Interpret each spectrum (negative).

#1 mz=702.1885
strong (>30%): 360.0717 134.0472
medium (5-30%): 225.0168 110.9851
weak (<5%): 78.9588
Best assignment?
By mass alone: 134.0472 C5H4N5-. Commonly read as 134.0472 (deprotonated adenine), though other structures fit. Candidate ion formulas, none certain: C24H33N9O14P- 0.11. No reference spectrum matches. Collision energy 27.5.

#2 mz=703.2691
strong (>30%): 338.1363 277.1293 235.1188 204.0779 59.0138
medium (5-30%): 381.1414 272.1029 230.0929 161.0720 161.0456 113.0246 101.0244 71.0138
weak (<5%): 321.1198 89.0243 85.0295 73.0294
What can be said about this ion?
By mass alone: 113.0246 C5H5O3-, 101.0244 C4H5O3-, 71.0138 C3H3O2-, 59.0138 C2H3O2-. No confident formula. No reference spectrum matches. Collision energy 27.5.

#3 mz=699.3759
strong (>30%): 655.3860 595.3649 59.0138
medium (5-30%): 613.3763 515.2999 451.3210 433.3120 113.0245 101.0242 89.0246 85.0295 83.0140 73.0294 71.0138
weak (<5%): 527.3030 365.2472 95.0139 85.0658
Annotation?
Precursor loses CO2 to 655.3860, C3H2O3 to 613.3763. Ion formula probably C39H55O11-. Estimated probability 0.83. Collision energy 27.5.

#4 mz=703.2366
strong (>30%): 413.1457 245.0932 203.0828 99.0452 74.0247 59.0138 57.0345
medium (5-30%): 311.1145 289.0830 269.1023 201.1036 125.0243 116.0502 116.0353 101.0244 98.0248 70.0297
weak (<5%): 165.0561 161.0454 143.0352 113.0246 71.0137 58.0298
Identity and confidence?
By mass alone: 125.0243 C6H5O3-, 116.0353 C4H6NO3-, 101.0244 C4H5O3-, 99.0452 C5H7O2-, 74.0247 C2H4NO2-, 70.0297 C3H4NO-, 59.0138 C2H3O2-, 57.0345 C3H5O-. Commonly read as 74.0247 (glycinate), though other structures fit. No confident formula. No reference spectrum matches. Collision energy 27.5.

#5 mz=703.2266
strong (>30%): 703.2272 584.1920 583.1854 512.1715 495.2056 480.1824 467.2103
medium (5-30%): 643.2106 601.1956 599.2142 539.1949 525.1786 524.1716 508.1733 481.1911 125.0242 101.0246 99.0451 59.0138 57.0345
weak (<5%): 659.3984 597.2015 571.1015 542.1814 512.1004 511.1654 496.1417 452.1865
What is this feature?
By mass alone: 125.0242 C6H5O3-, 101.0246 C4H5O3-, 99.0451 C5H7O2-, 59.0138 C2H3O2-, 57.0345 C3H5O-. No confident formula. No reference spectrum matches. Collision energy 27.5.

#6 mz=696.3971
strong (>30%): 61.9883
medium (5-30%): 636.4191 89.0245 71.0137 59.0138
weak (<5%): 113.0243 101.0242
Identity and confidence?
By mass alone: 89.0245 C3H5O3-, 71.0137 C3H3O2-, 59.0138 C2H3O2-. No confident formula. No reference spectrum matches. Collision energy 27.5.

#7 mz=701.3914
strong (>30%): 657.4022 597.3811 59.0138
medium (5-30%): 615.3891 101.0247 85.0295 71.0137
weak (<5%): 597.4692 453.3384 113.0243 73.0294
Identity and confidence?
Precursor loses CO2 to 657.4022. Assigned ions: 657.4022 C38H57O9-, 597.3811 C36H53O7-, 101.0247 C4H5O3-, 59.0138 C2H3O2-. Ion formula probably C39H57O11-. Estimated probability 0.81. Collision energy 27.5.

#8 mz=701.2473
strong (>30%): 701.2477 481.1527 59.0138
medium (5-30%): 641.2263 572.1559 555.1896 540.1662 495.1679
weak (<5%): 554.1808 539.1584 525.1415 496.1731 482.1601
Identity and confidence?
Precursor loses C2H4O2 to 641.2263, C6H10O4 to 555.1896. By mass alone: 59.0138 C2H3O2-. Candidate ion formulas, none certain: C33H38FN4O12- 0.81. The first would be C33H39FN4O12 as [M-H]-. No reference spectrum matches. Collision energy 27.5.

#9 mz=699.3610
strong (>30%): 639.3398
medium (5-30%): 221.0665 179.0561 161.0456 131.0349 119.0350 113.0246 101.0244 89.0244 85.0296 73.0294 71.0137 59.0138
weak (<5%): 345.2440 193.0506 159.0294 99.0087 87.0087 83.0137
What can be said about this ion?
Precursor loses C2H4O2 to 639.3398. Ion formula probably C35H55O14-. Estimated probability 0.51. Collision energy 27.5.

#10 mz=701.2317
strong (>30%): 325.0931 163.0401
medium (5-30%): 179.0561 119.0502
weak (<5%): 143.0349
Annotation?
Candidate ion formulas, none certain: C31H41O18- 0.49. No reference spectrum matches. Collision energy 27.5.

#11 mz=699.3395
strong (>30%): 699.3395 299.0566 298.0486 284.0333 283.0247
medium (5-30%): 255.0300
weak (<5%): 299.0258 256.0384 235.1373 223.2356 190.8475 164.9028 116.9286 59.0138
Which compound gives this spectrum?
Main product ions: 299.0566 C16H11O6-, 299.0258 C8H11O12-. Likely formula C38H52O12 ([M-H]-, ion C38H51O12-). Estimated probability 0.87. Collision energy 27.5.

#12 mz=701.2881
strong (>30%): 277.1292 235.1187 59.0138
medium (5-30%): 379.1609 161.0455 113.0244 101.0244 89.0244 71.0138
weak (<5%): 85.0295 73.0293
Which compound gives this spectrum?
Fragments: 277.1292 C12H21O7-, 235.1187 C10H19O6-, 161.0455 C6H9O5-, 101.0244 C4H5O3-, 71.0138 C3H3O2-, 59.0138 C2H3O2-. Ion formula probably C29H49O19-. Estimated probability 0.51. Collision energy 27.5.

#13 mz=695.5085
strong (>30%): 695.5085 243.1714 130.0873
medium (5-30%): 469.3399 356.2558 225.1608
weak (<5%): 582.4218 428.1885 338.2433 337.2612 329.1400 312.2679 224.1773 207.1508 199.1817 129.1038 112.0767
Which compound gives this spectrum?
Tentatively NCCCCCC(=O)NCCCCCC(=O)NCCCCCC(=O)NCCCCCC(=O)NCCCCCC(=O)NCCCCCC(=O)O or a related isomer (C36H68N6O7, [M-H]-). Estimated probability 0.51. Collision energy 27.5.
Chance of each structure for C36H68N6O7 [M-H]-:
- NCCCCCC(=O)NCCCCCC(=O)NCCCCCC(=O)NCCCCCC(=O)NCCCCCC(=O)NCCCCCC(=O)O, p=35%
- CC(C)CC(N)C(=O)NC(CC(C)C)C(=O)NC(CC(C)C)C(=O)NC(CC(C)C)C(=O)NC(CC(C)C)C(=O)NC(CC(C)C)C(=O)O, p=21%
- something else, p=44%

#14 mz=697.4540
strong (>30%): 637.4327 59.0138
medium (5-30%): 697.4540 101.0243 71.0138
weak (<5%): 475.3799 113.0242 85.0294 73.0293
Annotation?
Precursor loses C2H4O2 to 637.4327. By mass alone: 101.0243 C4H5O3-, 71.0138 C3H3O2-, 59.0138 C2H3O2-. Candidate ion formulas, none certain: C38H65O11- 0.85. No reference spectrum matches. Collision energy 27.5.

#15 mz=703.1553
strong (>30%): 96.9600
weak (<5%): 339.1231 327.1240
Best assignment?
Candidate ion formulas, none certain: C29H35O18S- 0.12. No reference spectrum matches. Collision energy 27.5.

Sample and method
Source given for the study: Astragalus membranaceus
Acquired on: Q Exactive
Dataset: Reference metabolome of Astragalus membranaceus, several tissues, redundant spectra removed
